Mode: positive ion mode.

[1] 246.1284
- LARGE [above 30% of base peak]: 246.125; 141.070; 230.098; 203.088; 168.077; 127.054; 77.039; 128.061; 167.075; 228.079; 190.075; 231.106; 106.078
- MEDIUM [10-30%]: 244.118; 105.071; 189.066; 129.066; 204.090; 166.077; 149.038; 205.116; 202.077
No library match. No confident formula. Fragments with one fitting formula: 127.054 C10H7+. tR 1.8 min.

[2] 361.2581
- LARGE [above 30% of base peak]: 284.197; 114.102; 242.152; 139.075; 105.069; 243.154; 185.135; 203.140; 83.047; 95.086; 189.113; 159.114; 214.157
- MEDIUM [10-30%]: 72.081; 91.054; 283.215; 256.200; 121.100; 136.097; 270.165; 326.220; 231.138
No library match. No confident formula. Mass differences fit H2O + NH3 to 326.220. Fragments with one fitting formula: 136.097 C5H14NO3+, 95.086 C7H11+, 91.054 C7H7+, 72.081 C4H10N+. tR 2.0 min.

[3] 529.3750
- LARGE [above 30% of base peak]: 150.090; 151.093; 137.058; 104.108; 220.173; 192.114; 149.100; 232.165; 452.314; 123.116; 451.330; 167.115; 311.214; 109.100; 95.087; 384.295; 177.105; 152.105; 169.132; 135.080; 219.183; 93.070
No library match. No confident formula. Mass differences fit C6H6 to 451.330. Fragments with one fitting formula: 104.108 C5H14NO+, 95.087 C7H11+, 93.070 C7H9+. tR 2.8 min.

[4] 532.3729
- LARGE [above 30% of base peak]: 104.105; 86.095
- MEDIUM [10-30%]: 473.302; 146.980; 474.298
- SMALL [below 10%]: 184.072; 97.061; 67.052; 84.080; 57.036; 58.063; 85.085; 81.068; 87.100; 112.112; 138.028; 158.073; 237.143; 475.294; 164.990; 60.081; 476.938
Composition C26H56NNaO6P+; not identified further. Much of the strong signal is not assigned to this ion. tR 3.2 min.

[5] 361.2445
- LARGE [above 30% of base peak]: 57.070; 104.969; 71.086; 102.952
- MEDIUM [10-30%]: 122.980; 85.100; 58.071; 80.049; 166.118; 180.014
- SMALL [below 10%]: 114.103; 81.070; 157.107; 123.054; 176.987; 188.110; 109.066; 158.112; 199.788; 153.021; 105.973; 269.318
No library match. No confident formula. Fragments with one fitting formula: 85.100 C6H13+, 81.070 C6H9+, 71.086 C5H11+, 57.070 C4H9+. tR 3.2 min.

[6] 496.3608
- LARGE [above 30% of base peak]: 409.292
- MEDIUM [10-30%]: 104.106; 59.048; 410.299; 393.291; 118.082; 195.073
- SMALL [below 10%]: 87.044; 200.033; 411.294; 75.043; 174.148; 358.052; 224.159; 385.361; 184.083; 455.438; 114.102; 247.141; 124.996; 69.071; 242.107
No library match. No confident formula. Fragments with one fitting formula: 104.106 C5H14NO+, 87.044 C4H7O2+, 75.043 C3H7O2+, 59.048 C3H7O+. tR 3.6 min.

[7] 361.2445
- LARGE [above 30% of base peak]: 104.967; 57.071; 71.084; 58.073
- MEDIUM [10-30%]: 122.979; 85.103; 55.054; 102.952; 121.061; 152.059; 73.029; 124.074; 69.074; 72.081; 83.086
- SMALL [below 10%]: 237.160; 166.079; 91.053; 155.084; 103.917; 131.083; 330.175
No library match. No confident formula. Fragments with one fitting formula: 83.086 C6H11+, 73.029 C3H5O2+, 72.081 C4H10N+, 71.084 C5H11+, 57.071 C4H9+, 55.054 C4H7+. tR 3.8 min.

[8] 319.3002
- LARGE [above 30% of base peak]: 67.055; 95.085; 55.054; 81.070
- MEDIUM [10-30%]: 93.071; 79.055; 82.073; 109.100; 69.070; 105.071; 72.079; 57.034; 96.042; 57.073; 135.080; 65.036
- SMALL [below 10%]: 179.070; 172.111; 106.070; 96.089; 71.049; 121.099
Best ion formula, uncertain: C22H39O+. Another ion of the same compound would help confirm this. Confidence 0.64. tR 4.0 min.
Fragment ions: 135.080: C9H11O+; 109.100: C8H13+; 105.071: C8H9+; 95.085: C7H11+; 93.071: C7H9+; 81.070: C6H9+; 79.055: C6H7+; 71.049: C4H7O+; 69.070: C5H9+; 67.055: C5H7+; 57.034: C3H5O+; 55.054: C4H7+

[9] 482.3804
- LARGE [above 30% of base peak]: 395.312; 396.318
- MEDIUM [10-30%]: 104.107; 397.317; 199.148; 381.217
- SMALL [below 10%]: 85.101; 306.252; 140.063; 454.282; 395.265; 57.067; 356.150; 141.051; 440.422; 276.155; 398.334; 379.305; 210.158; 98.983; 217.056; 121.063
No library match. No confident formula. Fragments with one fitting formula: 104.107 C5H14NO+, 85.101 C6H13+. tR 4.1 min.

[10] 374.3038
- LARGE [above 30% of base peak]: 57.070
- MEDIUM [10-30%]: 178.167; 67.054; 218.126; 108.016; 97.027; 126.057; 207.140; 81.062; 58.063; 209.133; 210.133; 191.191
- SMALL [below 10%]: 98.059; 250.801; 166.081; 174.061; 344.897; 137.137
Best ion formula, uncertain: C22H41NNaO2+. Another ion of the same compound would help confirm this. Confidence 0.84. tR 4.2 min.
Fragment ions: 98.059: C5H8NO+; 97.027: C3H6NaO2+; 67.054: C5H7+; 57.070: C4H9+

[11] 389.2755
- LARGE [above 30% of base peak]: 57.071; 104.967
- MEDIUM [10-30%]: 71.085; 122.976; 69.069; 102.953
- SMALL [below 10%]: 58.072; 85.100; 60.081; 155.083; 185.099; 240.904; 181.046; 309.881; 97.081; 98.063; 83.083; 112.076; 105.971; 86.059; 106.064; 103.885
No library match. No confident formula. Fragments with one fitting formula: 85.100 C6H13+, 71.085 C5H11+, 69.069 C5H9+, 60.081 C3H10N+, 57.071 C4H9+. tR 4.4 min.

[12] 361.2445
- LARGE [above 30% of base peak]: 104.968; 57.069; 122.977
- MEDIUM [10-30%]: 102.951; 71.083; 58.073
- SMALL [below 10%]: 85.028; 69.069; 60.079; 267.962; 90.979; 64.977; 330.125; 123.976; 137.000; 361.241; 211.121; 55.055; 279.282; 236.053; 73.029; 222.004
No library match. No confident formula. Fragments with one fitting formula: 85.028 C4H5O2+, 69.069 C5H9+, 57.069 C4H9+. tR 4.8 min.

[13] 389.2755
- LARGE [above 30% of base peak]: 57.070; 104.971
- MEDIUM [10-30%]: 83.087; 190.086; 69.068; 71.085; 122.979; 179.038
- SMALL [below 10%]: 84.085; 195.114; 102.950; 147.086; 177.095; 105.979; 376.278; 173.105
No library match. No confident formula. Fragments with one fitting formula: 83.087 C6H11+, 71.085 C5H11+, 57.070 C4H9+. tR 5.2 min.

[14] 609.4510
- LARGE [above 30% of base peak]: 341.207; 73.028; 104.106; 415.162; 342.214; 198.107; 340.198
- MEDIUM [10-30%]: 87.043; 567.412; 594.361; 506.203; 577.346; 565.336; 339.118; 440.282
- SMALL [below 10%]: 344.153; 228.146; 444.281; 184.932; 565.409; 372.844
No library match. No confident formula. Fragments with one fitting formula: 104.106 C5H14NO+, 87.043 C4H7O2+, 73.028 C3H5O2+. tR 5.5 min.

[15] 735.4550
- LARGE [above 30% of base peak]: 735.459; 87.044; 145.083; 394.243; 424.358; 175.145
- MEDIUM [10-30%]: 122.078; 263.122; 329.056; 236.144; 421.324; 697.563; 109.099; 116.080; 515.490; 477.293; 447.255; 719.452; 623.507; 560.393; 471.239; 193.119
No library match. No confident formula. Fragments with one fitting formula: 116.080 C4H10N3O+, 87.044 C4H7O2+. tR 5.6 min.

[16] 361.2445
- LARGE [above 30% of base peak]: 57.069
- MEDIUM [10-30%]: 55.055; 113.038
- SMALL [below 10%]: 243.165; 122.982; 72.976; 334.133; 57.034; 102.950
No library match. No confident formula. Fragments with one fitting formula: 57.069 C4H9+, 55.055 C4H7+. tR 5.7 min.

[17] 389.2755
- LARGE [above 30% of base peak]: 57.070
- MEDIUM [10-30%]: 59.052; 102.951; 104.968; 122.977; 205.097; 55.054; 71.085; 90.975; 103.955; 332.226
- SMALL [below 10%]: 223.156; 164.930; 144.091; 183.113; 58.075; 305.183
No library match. No confident formula. Fragments with one fitting formula: 71.085 C5H11+, 57.070 C4H9+, 55.054 C4H7+. tR 5.8 min.

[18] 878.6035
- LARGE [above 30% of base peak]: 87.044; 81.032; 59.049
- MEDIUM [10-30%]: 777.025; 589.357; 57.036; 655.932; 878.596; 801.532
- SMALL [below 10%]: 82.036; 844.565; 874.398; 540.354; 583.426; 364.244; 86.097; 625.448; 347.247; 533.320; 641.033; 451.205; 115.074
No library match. No confident formula. Fragments with one fitting formula: 87.044 C4H7O2+, 86.097 C5H12N+, 59.049 C3H7O+. tR 6.0 min.

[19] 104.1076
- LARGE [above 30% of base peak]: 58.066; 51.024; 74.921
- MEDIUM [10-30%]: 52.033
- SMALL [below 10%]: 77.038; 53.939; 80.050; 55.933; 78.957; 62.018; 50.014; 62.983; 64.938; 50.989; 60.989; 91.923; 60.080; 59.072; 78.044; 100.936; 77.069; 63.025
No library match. No confident formula. Mass differences fit C2H6O to 58.066. Fragments with one fitting formula: 58.066 C3H8N+. tR 6.9 min.

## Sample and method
Organism listed for the study: Marine sponges, algae and tunicates
Study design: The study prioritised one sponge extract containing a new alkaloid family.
Sample: material: marine sponge n-BuOH extract; method: UPLC-QTOF MS/MS, Agilent 6545; extract: n-BuOH partition of EtOH extract
Dataset: Marine Specimens Lab
